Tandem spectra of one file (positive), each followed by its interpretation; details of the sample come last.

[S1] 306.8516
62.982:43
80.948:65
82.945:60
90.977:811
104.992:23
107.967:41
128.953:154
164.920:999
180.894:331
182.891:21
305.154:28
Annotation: Reads as inorganic or metal-containing ion. It comes off at 0.9 min.

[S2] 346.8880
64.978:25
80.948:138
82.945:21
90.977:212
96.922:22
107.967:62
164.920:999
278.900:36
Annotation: Reads as inorganic or metal-containing ion. It comes off at 0.9 min.

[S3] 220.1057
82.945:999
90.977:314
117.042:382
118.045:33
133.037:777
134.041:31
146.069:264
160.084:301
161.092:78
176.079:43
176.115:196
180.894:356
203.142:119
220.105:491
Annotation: Ion formula probably C9H15N3NaO2+. This spectrum alone may not be enough to confirm it. It comes off at 0.8 min.
Assigned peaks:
117.042: C5H6N2Na+ (loss of C4H9NO2)
133.037: C5H6N2NaO+ (loss of C4H9NO)
146.069: C6H9N3Na+ (loss of C3H6O2)
160.084: C7H11N3Na+ (loss of C2H4O2)
176.079: C7H11N3NaO+ (loss of C2H4O)
176.115: C8H15N3Na+ (loss of CO2)
220.105: C9H15N3NaO2+ (precursor)
Ranked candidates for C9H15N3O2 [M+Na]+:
Hercynine, C[N+](C)(C)C(Cc1cnc[nH]1)C(=O)[O-] (25%)
2-[ethyl(methyl)amino]-3-(1H-imidazol-5-yl)propanoic acid, CCN(C)C(Cc1cnc[nH]1)C(=O)O (8%)
not listed (67%)

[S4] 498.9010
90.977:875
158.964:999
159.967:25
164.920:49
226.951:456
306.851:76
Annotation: Likely salt cluster ion: C7H3O10F6Na6+. It comes off at 0.7 min.

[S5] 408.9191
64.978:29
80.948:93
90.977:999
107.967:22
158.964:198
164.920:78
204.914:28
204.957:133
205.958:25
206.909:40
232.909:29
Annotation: Reads as inorganic or metal-containing ion. It comes off at 0.9 min.

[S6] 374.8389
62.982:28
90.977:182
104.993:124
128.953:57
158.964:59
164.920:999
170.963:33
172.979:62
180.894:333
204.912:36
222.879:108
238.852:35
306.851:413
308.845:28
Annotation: Reads as inorganic or metal-containing ion. It comes off at 0.8 min.

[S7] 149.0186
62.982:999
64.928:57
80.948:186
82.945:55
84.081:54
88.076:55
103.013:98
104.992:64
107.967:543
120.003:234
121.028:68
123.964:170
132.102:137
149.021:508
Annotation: Reads as inorganic or metal-containing ion. It comes off at 0.8 min.

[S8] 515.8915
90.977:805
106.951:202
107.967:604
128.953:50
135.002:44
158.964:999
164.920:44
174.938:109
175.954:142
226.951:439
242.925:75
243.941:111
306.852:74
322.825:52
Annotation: Reads as inorganic or metal-containing ion. It comes off at 0.8 min.

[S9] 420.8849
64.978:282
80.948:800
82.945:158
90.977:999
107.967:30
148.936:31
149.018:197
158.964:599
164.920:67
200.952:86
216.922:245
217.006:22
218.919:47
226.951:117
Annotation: Reads as inorganic or metal-containing ion. It comes off at 0.8 min.

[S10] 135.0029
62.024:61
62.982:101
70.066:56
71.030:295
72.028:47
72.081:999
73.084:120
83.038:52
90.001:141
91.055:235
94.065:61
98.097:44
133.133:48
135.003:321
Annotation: Unassigned. It comes off at 0.8 min.

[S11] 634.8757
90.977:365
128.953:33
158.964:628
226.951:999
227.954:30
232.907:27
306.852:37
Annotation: Reads as inorganic or metal-containing ion. It comes off at 0.8 min.

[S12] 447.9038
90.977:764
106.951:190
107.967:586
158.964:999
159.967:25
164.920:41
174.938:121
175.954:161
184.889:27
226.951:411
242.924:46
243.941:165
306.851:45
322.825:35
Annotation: Reads as inorganic or metal-containing ion. It comes off at 0.7 min.

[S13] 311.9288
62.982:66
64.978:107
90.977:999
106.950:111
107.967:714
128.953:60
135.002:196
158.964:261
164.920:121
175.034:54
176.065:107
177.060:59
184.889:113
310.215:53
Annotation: Reads as inorganic or metal-containing ion. It comes off at 0.8 min.

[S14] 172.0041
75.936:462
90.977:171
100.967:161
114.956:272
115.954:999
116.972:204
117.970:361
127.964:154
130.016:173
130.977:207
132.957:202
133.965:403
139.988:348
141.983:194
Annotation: Reads as inorganic or metal-containing ion. It comes off at 0.9 min.

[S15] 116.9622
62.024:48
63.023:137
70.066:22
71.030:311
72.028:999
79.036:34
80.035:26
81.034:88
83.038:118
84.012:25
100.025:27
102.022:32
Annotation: No confident match or formula. It comes off at 0.9 min.

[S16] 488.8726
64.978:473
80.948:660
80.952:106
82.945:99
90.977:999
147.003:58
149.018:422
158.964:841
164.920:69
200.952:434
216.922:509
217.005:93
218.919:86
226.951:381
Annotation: Reads as inorganic or metal-containing ion. It comes off at 0.9 min.

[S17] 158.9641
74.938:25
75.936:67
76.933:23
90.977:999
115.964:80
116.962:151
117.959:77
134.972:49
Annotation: Reads as inorganic or metal-containing ion. It comes off at 0.9 min.

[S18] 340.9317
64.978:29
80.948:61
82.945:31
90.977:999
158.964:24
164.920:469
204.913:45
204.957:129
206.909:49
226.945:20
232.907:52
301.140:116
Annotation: Reads as inorganic or metal-containing ion. It comes off at 0.9 min.

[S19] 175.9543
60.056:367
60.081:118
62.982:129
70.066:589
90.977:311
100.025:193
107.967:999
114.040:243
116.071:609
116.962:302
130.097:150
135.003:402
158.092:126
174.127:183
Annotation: No annotation. It comes off at 0.9 min.

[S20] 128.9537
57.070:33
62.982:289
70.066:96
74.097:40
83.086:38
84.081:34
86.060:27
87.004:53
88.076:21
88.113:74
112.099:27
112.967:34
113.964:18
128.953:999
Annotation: Unassigned. It comes off at 0.8 min.

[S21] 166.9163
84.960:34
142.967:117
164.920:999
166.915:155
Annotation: Reads as inorganic or metal-containing ion. It comes off at 0.8 min.

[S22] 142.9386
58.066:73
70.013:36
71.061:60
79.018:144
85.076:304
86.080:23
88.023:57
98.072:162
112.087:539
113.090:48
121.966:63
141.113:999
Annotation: No confident match or formula. It comes off at 0.8 min.

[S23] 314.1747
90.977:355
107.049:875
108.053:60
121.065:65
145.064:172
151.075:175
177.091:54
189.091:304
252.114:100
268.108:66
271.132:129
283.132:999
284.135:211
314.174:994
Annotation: Composition C19H24NO3+; not identified further. It comes off at 0.9 min.

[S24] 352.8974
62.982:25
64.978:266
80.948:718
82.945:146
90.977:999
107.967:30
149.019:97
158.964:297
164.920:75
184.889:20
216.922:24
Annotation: Reads as inorganic or metal-containing ion. It comes off at 0.8 min.

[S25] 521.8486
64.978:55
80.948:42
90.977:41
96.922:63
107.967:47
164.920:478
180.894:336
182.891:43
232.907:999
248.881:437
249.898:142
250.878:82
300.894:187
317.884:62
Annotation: Reads as inorganic or metal-containing ion. It comes off at 0.8 min.

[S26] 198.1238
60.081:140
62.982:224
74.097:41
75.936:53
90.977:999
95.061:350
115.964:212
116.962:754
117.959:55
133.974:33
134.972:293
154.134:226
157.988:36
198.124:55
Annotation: Ion formula probably C9H16N3O2+. This spectrum alone may not be enough to confirm it. Some main peaks are unassigned, so the spectrum may be mixed. It comes off at 0.9 min.

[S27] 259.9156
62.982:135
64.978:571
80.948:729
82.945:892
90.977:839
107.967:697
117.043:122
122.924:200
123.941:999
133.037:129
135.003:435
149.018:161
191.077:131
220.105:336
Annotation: Reads as inorganic or metal-containing ion. It comes off at 0.9 min.

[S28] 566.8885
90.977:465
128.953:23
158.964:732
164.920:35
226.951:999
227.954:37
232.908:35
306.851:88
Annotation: Reads as inorganic or metal-containing ion. It comes off at 0.8 min.

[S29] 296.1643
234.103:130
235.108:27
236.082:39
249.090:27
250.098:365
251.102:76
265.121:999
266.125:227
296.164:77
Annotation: Composition C19H22NO2+; not identified further. It comes off at 0.9 min.

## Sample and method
Organism: Nelumbo nucifera
Instrument: Q Exactive
Study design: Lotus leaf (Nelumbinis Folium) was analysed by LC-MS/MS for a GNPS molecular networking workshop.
Method: Q Exactive
Material: leaf
Project: Workshop molecular network
